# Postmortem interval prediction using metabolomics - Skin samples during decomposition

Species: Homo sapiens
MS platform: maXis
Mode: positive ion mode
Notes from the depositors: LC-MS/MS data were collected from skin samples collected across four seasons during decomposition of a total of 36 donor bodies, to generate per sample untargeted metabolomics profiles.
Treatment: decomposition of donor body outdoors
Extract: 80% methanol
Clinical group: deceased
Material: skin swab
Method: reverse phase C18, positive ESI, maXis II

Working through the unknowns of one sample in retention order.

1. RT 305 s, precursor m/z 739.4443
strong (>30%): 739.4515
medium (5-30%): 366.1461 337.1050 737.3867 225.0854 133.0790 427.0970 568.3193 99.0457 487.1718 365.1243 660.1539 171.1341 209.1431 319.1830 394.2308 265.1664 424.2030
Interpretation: Best ion formula, uncertain: C34H68NaO15+. This ion alone may not settle the call.

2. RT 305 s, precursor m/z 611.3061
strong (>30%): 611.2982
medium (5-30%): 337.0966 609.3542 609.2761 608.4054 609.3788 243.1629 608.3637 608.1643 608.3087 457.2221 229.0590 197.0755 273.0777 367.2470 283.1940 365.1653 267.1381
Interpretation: Composition C29H48NaO12+; not identified further. This ion alone may not settle the call. Much of the strong signal is not assigned to this ion.

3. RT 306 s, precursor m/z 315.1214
strong (>30%): 149.0593 [C9H9O2+ (piece *CCOC(=O)c1ccccc1)]
medium (5-30%): 105.0328 [C7H5O+ benzoyl] 150.0627 279.2315
weak (<5%): 165.1335 97.1046 95.0867 155.1103 165.1121 141.0972 253.1977 234.2317 229.0532 295.2469 104.9959 198.1347 161.1358 263.2085
Interpretation: Likely Diethylene glycol dibenzoate, O=C(OCCOCCOC(=O)c1ccccc1)c1ccccc1 (C18H18O5, [M+H]+). A better scan would help confirm this. (p = 0.87).
Structure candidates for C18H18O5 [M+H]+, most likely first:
  Diethylene glycol dibenzoate, O=C(OCCOCCOC(=O)c1ccccc1)c1ccccc1, p=0.87
  other, p=0.13

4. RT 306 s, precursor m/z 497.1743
strong (>30%): 497.1787 [precursor]
medium (5-30%): 381.0924 [C19H18NaO7+] 233.0739 382.0905 171.1375 [C10H19O2+] 234.0850
weak (<5%): 332.1541 337.1086 163.0961 [C7H15O4+] 479.3179 233.0080 305.1072 407.0694 289.1357 215.0269 253.2266 89.0624 235.0602
Interpretation: Likely formula C25H30O9 ([M+Na]+, ion C25H30NaO9+). Likely class: Benzene and substituted derivatives. A better scan would help confirm this. (p = 0.84)

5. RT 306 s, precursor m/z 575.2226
strong (>30%): 365.1363 337.1015 [C18H18NaO5+] 261.1102 338.1067
medium (5-30%): 227.1318 262.1111 366.1363 337.0338 245.1337 261.0556 189.0936 265.0225 264.1412 281.1707 [C14H26NaO4+] 171.0997 [C7H16NaO3+] 195.1382 [C12H19O2+] 417.2087 461.2700
Interpretation: Likely formula C31H36O9 ([M+Na]+, ion C31H36NaO9+). A better scan would help confirm this. (p = 0.74)

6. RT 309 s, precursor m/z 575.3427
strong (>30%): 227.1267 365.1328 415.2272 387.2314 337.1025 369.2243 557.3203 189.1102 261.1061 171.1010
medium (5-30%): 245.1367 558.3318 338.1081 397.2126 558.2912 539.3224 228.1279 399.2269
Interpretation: Best ion formula, uncertain: C29H51O11+. A better scan would help confirm this. Much of the strong signal is not assigned to this ion.

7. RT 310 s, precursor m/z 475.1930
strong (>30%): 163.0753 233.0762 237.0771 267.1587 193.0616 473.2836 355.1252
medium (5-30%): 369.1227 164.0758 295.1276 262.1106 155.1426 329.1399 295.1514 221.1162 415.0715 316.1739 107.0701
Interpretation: Best ion formula, uncertain: C25H31O9+. This ion alone may not settle the call.

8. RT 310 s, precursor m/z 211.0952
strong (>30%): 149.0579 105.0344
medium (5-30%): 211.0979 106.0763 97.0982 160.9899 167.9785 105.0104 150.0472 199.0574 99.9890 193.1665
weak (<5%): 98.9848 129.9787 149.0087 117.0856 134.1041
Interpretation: Best ion formula, uncertain: C11H15O4+. Much of the strong signal is not assigned to this ion.

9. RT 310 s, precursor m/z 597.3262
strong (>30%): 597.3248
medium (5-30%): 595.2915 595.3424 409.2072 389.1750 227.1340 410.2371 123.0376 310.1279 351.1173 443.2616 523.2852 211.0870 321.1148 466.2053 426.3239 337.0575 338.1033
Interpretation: Best ion formula, uncertain: C29H50NaO11+. This ion alone may not settle the call.

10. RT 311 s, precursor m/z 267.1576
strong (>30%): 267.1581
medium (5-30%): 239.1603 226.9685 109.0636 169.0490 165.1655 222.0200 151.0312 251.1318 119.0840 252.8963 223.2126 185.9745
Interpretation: Best ion formula, uncertain: C15H23O4+. A better scan would help confirm this.

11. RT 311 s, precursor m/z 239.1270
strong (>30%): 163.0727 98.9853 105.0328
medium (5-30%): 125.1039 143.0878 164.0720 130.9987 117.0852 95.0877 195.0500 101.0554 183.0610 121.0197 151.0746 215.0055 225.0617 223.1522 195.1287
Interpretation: Composition C13H19O4+; not identified further. A better scan would help confirm this. Much of the strong signal is not assigned to this ion.

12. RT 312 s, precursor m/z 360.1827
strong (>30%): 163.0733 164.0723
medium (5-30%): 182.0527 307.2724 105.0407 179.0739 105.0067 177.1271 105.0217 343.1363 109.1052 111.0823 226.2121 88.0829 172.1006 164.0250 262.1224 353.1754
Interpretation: Best ion formula, uncertain: C20H26NO5+. A better scan would help confirm this. Much of the strong signal is not assigned to this ion.

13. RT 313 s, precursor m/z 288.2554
strong (>30%): 106.0877 [C4H12NO2+] 288.2538 [precursor] 88.0776
medium (5-30%): 227.1956 99.0866 244.1755 221.8384 271.1640 132.0020 227.2616 107.0965 157.1254 251.2013 88.0533 84.0761 184.1263 123.1104 227.1410
Interpretation: [M+H]+ of C16H33NO3; a weak lead is Lauryl diethanolamide, CCCCCCCCCCCC(=O)N(CCO)CCO or something close to it. A better scan would help confirm this. (p = 0.58).
Structure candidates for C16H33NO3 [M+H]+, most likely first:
  Lauryl diethanolamide, CCCCCCCCCCCC(=O)N(CCO)CCO, p=0.35
  N-[2-(2-hydroxyethoxy)ethyl]dodecanamide, CCCCCCCCCCCC(=O)NCCOCCO, p=0.03
  other, p=0.62

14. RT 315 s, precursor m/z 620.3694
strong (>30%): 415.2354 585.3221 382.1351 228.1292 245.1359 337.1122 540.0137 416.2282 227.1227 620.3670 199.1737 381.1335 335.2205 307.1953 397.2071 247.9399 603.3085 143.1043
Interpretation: Best ion formula, uncertain: C30H54NO12+. A better scan would help confirm this.

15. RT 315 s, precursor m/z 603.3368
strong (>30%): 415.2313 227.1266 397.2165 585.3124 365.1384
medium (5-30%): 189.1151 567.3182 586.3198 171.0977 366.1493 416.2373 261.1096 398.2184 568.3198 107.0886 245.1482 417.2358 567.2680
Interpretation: Composition C30H51O12+; not identified further. A better scan would help confirm this.

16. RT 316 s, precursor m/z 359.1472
strong (>30%): 163.0750 [C10H11O2+] 179.0695 [C10H11O3+]
medium (5-30%): 121.0245 164.0751 180.0727 105.0315 357.1725 201.1377 227.1039 235.1912 238.1153 149.0625 303.2510 293.2565 317.0931 125.0936 205.8183 241.0916
Interpretation: Likely formula C20H22O6 ([M+H]+, ion C20H23O6+). (p = 0.71)

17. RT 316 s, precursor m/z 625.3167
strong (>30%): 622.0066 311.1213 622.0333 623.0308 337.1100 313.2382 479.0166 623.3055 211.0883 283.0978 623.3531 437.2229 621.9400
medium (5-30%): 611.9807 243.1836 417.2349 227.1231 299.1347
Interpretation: Composition C30H50NaO12+; not identified further. This ion alone may not settle the call. Much of the strong signal is not assigned to this ion.

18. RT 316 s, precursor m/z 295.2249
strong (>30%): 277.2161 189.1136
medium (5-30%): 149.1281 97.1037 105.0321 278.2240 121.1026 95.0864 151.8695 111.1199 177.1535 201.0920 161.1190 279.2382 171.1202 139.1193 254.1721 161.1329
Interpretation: Best ion formula, uncertain: C18H31O3+. Much of the strong signal is not assigned to this ion.

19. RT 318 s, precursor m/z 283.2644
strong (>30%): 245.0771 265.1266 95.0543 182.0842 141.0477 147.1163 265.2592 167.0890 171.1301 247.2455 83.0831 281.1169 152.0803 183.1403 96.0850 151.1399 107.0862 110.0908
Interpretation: Best ion formula, uncertain: C18H35O2+. A better scan would help confirm this. Much of the strong signal is not assigned to this ion.

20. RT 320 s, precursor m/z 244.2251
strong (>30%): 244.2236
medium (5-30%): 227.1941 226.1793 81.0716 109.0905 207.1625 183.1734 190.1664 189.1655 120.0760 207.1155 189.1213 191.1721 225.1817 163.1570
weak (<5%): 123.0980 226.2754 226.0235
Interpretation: No confident formula. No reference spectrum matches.

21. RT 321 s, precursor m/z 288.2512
strong (>30%): 226.2167 [C14H28NO+ (C2H6O2 lost)] 288.2501 [precursor]
medium (5-30%): 227.2211 106.0847 [C4H12NO2+] 228.1952 [C13H26NO2+ (C3H8O lost)]
weak (<5%): 227.1431 183.1724 137.0043 105.0249 211.2085 262.8891 226.0379
Interpretation: Likely formula C16H33NO3 ([M+H]+, ion C16H34NO3+). A better scan would help confirm this. (p = 0.73).
Structure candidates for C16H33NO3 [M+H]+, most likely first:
  Lauryl diethanolamide, CCCCCCCCCCCC(=O)N(CCO)CCO, p=0.24
  other, p=0.76

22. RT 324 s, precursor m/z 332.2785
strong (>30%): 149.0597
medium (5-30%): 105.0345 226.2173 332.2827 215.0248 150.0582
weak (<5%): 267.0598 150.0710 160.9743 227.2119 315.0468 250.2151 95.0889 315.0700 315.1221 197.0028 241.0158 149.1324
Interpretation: Best ion formula, uncertain: C18H38NO4+. A better scan would help confirm this.

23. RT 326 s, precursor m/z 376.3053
strong (>30%): 149.0602 [C9H9O2+]
medium (5-30%): 226.2147 [C14H28NO+] 150.0646 376.3039 [precursor]
weak (<5%): 105.0348 [C7H5O+] 315.1229 227.2172
Interpretation: [M+H]+ of C20H41NO5; a weak lead is CCCCCCCCCCCC(=O)NCCOCCOCCOCCO or something close to it. A better scan would help confirm this. (p = 0.59).
Structure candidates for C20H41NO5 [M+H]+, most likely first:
  CCCCCCCCCCCC(=O)NCCOCCOCCOCCO, p=0.59
  other, p=0.41

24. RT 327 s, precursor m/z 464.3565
strong (>30%): 226.2163 [C14H28NO+] 464.3560 [precursor]
medium (5-30%): 227.2186
weak (<5%): 282.1898 [C12H28NO6+]
Interpretation: Likely CCCCCCCCCCCC(=O)NCCOCCOCCOCCOCCOCCO or a close isomer (C24H49NO7, [M+H]+). (p = 0.79).
Structure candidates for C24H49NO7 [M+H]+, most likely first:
  CCCCCCCCCCCC(=O)NCCOCCOCCOCCOCCOCCO, p=0.79
  other, p=0.21

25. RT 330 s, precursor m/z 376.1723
strong (>30%): 149.0604 [C9H9O2+ (piece *CCOC(=O)c1ccccc1)] 226.2150
medium (5-30%): 105.0354 163.0740 [C10H11O2+] 264.2382 150.0666 315.1276 105.0105 137.8745 139.0858 164.0777 153.0963 249.1621 [C19H21+] 194.1440 301.1989 237.1259 [C17H17O+] 263.2363 275.1571
Interpretation: Likely Triethylene glycol dibenzoate, O=C(OCCOCCOCCOC(=O)c1ccccc1)c1ccccc1 (C20H22O6, [M+NH4]+). A better scan would help confirm this. (p = 0.90).
Structure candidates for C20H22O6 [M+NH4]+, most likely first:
  Triethylene glycol dibenzoate, O=C(OCCOCCOCCOC(=O)c1ccccc1)c1ccccc1, p=0.90
  other, p=0.10
